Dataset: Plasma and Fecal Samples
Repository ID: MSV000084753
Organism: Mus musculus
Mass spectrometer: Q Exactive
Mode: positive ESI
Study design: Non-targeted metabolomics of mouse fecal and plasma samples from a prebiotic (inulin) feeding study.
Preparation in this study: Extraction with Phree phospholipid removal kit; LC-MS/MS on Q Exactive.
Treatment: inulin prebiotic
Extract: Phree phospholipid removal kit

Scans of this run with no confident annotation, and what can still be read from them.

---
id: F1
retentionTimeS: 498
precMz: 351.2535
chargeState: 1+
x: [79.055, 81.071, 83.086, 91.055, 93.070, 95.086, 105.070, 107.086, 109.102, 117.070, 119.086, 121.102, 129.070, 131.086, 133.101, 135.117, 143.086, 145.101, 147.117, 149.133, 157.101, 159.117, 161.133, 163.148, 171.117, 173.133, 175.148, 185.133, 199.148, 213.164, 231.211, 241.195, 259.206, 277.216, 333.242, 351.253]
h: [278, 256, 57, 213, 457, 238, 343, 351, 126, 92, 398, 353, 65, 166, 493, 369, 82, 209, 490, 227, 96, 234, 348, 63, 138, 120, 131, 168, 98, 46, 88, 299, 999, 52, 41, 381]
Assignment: Ion C21H35O4+, likely [M+H]+ of C21H34O4; structure open.
Fragment ions: 79.055 C6H7+; 81.071 C6H9+; 83.086 C6H11+; 91.055 C7H7+; 93.070 C7H9+; 95.086 C7H11+; 105.070 C8H9+; 107.086 C8H11+; 109.102 C8H13+; 117.070 C9H9+; 119.086 C9H11+; 121.102 C9H13+; 129.070 C10H9+; 131.086 C10H11+; 133.101 C10H13+; 135.117 C10H15+; 143.086 C11H11+; 145.101 C11H13+; 147.117 C11H15+; 149.133 C11H17+; 157.101 C12H13+; 159.117 C12H15+; 161.133 C12H17+; 163.148 C12H19+; 171.117 C13H15+; 173.133 C13H17+; 175.148 C13H19+; 185.133 C14H17+; 231.211 C17H27+; 241.195 C18H25+; 259.206 C18H27O+; 277.216 C18H29O2+; 333.242 C21H33O3+; 351.253 precursor

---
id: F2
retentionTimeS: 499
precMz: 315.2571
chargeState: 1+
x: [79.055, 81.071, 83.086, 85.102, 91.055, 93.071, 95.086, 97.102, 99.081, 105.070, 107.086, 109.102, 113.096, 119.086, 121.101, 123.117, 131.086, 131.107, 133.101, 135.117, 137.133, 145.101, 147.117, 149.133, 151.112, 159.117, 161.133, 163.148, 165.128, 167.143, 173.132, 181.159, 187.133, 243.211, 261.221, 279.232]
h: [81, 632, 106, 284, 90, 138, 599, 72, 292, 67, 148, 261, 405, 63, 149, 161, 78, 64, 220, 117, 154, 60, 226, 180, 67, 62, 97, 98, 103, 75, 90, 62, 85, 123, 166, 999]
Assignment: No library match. No formula scored well. By mass alone: 137.133 C10H17+, 123.117 C9H15+, 113.096 C7H13O+, 109.102 C8H13+, 107.086 C8H11+, 105.070 C8H9+, 99.081 C6H11O+, 97.102 C7H13+, 95.086 C7H11+, 93.071 C7H9+, 91.055 C7H7+, 85.102 C6H13+, 83.086 C6H11+, 81.071 C6H9+, 79.055 C6H7+.

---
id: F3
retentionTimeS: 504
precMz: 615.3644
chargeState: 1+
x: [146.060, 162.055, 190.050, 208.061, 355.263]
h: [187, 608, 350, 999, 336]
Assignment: Ion formula probably C34H51N2O8+.
Fragment ions: 146.060 C9H8NO+; 162.055 C9H8NO2+; 190.050 C10H8NO3+; 208.061 C10H10NO4+; 355.263 C24H35O2+

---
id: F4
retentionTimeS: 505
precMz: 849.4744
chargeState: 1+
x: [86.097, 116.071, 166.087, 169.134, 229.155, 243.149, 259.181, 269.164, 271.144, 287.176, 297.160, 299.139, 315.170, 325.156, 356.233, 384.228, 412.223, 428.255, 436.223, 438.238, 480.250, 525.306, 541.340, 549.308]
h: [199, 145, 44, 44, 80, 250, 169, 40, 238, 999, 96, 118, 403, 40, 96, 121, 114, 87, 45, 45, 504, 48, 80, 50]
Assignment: Ion formula probably C45H65N6O10+.
Fragment ions: 86.097 C5H12N+; 116.071 C5H10NO2+; 166.087 C9H12NO2+; 169.134 C9H17N2O+; 229.155 C11H21N2O3+; 243.149 C15H19N2O+; 259.181 C16H23N2O+; 271.144 C16H19N2O2+; 287.176 C17H23N2O2+; 297.160 C18H21N2O2+; 299.139 C17H19N2O3+; 315.170 C18H23N2O3+; 325.156 C19H21N2O3+; 356.233 C21H30N3O2+; 412.223 C23H30N3O4+; 428.255 C24H34N3O4+; 436.223 C25H30N3O4+; 480.250 C27H34N3O5+

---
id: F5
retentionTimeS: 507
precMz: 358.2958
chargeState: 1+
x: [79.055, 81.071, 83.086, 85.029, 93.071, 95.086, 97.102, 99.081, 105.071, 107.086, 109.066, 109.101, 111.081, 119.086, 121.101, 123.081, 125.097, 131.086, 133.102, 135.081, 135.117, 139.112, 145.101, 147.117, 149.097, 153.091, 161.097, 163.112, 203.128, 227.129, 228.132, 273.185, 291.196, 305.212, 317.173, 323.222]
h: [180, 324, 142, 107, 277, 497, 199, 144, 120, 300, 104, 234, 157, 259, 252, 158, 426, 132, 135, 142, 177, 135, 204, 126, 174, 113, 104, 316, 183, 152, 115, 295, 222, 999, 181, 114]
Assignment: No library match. No formula scored well. By mass alone: 149.097 C10H13O+, 147.117 C11H15+, 145.101 C11H13+, 135.117 C10H15+, 135.081 C9H11O+, 133.102 C10H13+, 131.086 C10H11+, 125.097 C8H13O+, 123.081 C8H11O+, 121.101 C9H13+, 119.086 C9H11+, 111.081 C7H11O+, 109.101 C8H13+, 109.066 C7H9O+, 107.086 C8H11+, 105.071 C8H9+, 99.081 C6H11O+, 97.102 C7H13+, 95.086 C7H11+, 93.071 C7H9+, 85.029 C4H5O2+, 83.086 C6H11+, 81.071 C6H9+, 79.055 C6H7+.

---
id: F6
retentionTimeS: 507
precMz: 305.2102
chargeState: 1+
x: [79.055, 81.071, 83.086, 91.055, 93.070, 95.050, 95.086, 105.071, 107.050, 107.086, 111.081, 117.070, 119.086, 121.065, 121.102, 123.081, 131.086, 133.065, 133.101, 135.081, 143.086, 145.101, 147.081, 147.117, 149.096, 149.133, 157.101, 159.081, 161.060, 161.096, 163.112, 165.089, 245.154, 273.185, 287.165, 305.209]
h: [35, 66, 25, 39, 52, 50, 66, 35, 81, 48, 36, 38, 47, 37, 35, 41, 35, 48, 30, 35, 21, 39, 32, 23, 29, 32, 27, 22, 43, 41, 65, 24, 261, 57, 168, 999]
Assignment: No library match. No formula scored well. Precursor loses CH4O to 273.185. By mass alone: 163.112 C11H15O+, 157.101 C12H13+, 149.133 C11H17+, 147.117 C11H15+, 145.101 C11H13+, 143.086 C11H11+, 135.081 C9H11O+, 133.101 C10H13+, 131.086 C10H11+, 123.081 C8H11O+, 121.102 C9H13+, 121.065 C8H9O+, 119.086 C9H11+, 117.070 C9H9+, 111.081 C7H11O+, 107.086 C8H11+, 107.050 C7H7O+, 105.071 C8H9+, 95.086 C7H11+, 95.050 C6H7O+, 93.070 C7H9+, 91.055 C7H7+, 83.086 C6H11+, 81.071 C6H9+, 79.055 C6H7+.

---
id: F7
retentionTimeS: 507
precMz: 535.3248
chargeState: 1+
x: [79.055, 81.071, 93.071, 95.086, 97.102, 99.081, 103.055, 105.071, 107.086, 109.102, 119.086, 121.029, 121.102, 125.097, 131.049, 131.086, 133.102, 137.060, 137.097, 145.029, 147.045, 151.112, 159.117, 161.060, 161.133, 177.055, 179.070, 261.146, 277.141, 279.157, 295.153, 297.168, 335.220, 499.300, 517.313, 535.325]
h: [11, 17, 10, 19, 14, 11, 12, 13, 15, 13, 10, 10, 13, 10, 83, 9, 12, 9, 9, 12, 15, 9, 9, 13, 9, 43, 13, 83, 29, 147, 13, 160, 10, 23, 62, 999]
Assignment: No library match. Formula candidates: C28H48NaO8+ (score 0.40, explains 96%); C25H47N2O10+ (score 0.19, explains 97%). Precursor loses H2O to 517.313. By mass alone: 161.133 C12H17+, 159.117 C12H15+, 151.112 C10H15O+, 137.097 C9H13O+, 133.102 C10H13+, 131.086 C10H11+, 125.097 C8H13O+, 121.102 C9H13+, 119.086 C9H11+, 109.102 C8H13+, 107.086 C8H11+, 105.071 C8H9+, 103.055 C8H7+, 99.081 C6H11O+, 97.102 C7H13+, 95.086 C7H11+, 93.071 C7H9+, 81.071 C6H9+, 79.055 C6H7+.

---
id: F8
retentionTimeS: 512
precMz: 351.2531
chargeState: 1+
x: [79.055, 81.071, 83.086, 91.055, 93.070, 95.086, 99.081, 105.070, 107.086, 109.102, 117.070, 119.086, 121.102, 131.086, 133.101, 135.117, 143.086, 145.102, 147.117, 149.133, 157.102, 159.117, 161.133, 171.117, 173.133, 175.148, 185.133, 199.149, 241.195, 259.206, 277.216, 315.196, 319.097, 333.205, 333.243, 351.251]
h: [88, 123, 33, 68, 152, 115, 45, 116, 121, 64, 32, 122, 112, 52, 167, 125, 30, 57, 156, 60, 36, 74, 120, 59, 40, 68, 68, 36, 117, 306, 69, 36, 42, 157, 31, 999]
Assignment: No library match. No formula scored well. By mass alone: 173.133 C13H17+, 161.133 C12H17+, 159.117 C12H15+, 149.133 C11H17+, 147.117 C11H15+, 145.102 C11H13+, 143.086 C11H11+, 135.117 C10H15+, 133.101 C10H13+, 131.086 C10H11+, 121.102 C9H13+, 119.086 C9H11+, 117.070 C9H9+, 109.102 C8H13+, 107.086 C8H11+, 105.070 C8H9+, 99.081 C6H11O+, 95.086 C7H11+, 93.070 C7H9+, 91.055 C7H7+, 83.086 C6H11+, 81.071 C6H9+, 79.055 C6H7+.
